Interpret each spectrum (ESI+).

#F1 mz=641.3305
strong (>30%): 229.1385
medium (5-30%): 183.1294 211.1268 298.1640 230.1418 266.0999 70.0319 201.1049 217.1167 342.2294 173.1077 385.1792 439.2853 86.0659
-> By mass alone: 173.1077 C11H13N2+. No confident formula. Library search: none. Elutes at 3.4 min.

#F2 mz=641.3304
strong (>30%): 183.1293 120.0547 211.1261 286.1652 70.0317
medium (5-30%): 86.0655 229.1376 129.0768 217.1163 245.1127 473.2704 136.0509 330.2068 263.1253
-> No confident formula. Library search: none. Elutes at 3.3 min.

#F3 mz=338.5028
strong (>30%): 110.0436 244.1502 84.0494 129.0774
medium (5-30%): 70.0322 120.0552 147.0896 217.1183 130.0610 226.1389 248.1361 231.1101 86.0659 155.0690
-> No confident formula. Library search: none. Elutes at 3.6 min.

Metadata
Source: Paenibacillus
Mass spectrometer: impact HD
Sample: material: bacterial culture extract; medium: Nutrient Broth; time: 48 h
Study: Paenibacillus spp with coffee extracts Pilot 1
